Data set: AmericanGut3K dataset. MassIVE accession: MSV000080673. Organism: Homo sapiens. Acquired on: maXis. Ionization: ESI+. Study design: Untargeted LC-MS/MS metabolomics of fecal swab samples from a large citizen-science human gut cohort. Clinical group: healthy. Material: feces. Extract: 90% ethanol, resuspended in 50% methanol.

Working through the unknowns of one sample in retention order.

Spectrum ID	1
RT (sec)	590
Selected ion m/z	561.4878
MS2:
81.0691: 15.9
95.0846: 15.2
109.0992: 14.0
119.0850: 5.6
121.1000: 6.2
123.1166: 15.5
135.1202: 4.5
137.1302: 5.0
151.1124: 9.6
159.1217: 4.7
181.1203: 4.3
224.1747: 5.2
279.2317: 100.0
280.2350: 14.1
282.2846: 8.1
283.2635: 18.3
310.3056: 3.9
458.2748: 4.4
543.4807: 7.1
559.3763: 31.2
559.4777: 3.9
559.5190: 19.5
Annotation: Best ion formula, uncertain: C36H65O4+.

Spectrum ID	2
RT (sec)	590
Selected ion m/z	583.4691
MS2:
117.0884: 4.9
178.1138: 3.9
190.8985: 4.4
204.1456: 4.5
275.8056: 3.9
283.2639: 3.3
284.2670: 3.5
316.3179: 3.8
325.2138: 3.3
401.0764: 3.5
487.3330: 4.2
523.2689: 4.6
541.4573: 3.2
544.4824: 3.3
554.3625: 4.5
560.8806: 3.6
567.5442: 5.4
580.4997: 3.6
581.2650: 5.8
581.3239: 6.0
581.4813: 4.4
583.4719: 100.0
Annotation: Neutral losses: C2H2O to 541.4573. Best ion formula, uncertain: C36H64NaO4+. This ion alone may not settle the call.

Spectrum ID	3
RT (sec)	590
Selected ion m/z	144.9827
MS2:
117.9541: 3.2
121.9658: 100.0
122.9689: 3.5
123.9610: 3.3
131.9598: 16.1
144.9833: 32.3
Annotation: Reads as inorganic or metal-containing ion.

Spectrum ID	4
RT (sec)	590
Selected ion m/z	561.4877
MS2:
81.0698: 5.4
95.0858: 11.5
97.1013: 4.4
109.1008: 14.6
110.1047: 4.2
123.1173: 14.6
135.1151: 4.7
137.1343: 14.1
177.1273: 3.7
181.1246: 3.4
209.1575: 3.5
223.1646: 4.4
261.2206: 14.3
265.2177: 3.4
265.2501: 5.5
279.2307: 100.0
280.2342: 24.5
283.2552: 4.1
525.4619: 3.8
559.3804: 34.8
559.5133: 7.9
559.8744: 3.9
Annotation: Assigned ions: 279.2307 C18H31O2+, 261.2206 C18H29O+, 123.1173 C9H15+, 109.1008 C8H13+, 95.0858 C7H11+, 81.0698 C6H9+. Best ion formula, uncertain: C36H65O4+. Likely class: Fatty Acyls.

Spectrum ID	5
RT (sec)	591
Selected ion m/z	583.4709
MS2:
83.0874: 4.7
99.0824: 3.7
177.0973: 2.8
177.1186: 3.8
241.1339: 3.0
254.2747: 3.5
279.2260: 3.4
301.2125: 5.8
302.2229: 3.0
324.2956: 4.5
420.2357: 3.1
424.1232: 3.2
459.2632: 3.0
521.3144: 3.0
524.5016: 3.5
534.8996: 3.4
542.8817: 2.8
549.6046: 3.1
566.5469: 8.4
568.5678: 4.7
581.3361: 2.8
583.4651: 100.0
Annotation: Best ion formula, uncertain: C36H64NaO4+. This ion alone may not settle the call.

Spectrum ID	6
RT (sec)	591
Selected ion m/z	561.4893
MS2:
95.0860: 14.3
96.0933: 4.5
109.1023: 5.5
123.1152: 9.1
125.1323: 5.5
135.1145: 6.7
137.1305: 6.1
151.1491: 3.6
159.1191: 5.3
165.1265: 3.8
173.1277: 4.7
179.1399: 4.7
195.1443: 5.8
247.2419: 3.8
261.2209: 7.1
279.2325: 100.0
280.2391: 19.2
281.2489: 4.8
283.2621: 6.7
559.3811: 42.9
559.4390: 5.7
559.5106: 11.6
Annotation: Best ion formula, uncertain: C36H65O4+. A better scan would help confirm this.

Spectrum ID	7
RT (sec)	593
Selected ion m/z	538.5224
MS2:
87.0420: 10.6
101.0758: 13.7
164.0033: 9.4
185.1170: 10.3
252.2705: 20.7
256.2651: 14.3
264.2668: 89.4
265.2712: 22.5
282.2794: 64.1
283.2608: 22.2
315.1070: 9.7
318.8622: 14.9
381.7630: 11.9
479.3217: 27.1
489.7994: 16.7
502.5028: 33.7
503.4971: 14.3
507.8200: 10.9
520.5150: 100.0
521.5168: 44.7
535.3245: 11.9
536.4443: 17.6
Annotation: Neutral losses: 2 H2O to 502.5028. Fragments: 282.2794 C18H36NO+, 264.2668 C18H34N+. Composition C34H68NO3+; not identified further.

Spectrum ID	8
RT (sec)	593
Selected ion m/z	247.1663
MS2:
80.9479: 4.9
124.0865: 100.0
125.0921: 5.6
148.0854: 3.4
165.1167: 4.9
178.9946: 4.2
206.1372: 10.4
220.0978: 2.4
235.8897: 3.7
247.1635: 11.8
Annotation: Composition C12H19N6+; not identified further. A better scan would help confirm this.

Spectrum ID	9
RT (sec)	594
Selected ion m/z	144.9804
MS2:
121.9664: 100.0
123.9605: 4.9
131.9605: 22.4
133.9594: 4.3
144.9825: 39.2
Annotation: Best ion formula, uncertain: C2H7ClO3P+. A better scan would help confirm this. Much of the strong signal is not assigned to this ion.

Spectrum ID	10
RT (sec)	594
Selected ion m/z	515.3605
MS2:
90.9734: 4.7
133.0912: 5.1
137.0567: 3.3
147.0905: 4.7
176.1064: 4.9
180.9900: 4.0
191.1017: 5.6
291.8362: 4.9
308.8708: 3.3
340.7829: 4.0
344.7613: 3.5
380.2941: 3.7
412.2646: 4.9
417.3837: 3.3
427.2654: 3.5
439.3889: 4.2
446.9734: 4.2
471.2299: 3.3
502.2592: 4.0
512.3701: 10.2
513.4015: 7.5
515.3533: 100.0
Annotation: Best ion formula, uncertain: C28H51O8+. A better scan would help confirm this.

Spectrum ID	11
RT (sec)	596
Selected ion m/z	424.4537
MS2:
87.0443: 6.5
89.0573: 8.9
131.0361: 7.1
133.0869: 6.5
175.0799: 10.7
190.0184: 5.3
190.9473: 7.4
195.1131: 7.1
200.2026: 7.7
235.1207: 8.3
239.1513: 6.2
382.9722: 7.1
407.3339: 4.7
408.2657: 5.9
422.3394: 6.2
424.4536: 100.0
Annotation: Best ion formula, uncertain: C28H58NO+. A better scan would help confirm this.

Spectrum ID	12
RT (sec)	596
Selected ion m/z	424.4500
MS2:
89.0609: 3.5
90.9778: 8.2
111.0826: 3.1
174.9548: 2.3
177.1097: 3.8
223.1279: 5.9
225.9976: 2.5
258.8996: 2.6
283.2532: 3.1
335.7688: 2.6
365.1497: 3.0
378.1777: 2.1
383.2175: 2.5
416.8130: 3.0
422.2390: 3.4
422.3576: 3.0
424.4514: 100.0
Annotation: Best ion formula, uncertain: C28H58NO+. A better scan would help confirm this.

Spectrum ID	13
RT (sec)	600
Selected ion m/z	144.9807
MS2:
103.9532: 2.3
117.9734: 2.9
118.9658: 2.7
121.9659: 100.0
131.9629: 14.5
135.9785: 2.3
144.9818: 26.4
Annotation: Best ion formula, uncertain: C2H7ClO3P+. A better scan would help confirm this. Much of the strong signal is not assigned to this ion.

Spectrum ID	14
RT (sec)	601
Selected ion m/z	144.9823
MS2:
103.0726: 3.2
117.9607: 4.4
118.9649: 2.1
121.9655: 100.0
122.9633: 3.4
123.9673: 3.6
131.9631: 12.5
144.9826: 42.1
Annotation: Reads as inorganic or metal-containing ion.

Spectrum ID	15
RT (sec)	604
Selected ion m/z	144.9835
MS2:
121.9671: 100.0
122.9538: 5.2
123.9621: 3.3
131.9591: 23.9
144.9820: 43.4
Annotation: Best ion formula, uncertain: C5H2N2NaS+. This spectrum alone may not be enough to confirm it. Much of the strong signal is not assigned to this ion.

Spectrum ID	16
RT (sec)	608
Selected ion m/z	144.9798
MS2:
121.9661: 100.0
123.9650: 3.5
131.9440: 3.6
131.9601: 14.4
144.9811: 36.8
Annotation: Reads as inorganic or metal-containing ion. A better scan would help confirm this.

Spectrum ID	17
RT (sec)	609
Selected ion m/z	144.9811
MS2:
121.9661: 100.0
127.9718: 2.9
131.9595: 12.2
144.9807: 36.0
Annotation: Best ion formula, uncertain: C2H7ClO3P+. Much of the strong signal is not assigned to this ion.

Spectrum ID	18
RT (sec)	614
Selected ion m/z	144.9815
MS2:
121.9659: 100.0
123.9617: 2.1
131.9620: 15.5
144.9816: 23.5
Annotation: Reads as inorganic or metal-containing ion.

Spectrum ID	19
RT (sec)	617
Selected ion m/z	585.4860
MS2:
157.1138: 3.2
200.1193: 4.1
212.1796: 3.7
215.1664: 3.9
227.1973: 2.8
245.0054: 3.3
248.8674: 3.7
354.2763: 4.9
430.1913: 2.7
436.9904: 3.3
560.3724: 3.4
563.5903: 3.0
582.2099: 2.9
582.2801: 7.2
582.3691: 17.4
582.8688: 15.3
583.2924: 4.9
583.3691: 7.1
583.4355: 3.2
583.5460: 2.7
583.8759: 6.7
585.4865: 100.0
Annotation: Composition C36H66NaO4+; not identified further. This ion alone may not settle the call.

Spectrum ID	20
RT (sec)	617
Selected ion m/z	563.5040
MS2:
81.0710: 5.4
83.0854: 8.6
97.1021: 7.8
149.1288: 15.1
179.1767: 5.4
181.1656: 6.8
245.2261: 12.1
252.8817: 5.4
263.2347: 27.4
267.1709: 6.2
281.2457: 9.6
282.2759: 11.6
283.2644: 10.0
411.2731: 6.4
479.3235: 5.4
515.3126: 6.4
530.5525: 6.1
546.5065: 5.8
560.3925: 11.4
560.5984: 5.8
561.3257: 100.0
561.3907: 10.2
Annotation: Fragments: 263.2347 C18H31O+, 245.2261 C18H29+. Best ion formula, uncertain: C36H67O4+. Much of the strong signal is not assigned to this ion.

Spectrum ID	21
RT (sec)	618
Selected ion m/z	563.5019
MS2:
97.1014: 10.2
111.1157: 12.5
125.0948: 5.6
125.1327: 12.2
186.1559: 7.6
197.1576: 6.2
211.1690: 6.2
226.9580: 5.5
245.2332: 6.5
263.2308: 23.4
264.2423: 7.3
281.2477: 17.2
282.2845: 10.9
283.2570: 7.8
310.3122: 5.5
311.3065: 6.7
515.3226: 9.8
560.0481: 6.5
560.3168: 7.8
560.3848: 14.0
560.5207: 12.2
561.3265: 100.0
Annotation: Best ion formula, uncertain: C36H67O4+. A better scan would help confirm this. Much of the strong signal is not assigned to this ion.

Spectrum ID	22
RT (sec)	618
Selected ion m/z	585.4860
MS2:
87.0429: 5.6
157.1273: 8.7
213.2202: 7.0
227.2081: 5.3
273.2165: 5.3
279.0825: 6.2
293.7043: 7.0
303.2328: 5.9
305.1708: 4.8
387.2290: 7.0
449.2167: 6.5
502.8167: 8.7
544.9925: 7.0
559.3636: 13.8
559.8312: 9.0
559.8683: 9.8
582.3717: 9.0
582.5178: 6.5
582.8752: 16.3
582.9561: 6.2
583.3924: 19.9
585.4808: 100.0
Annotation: Composition C36H66NaO4+; not identified further. This ion alone may not settle the call.
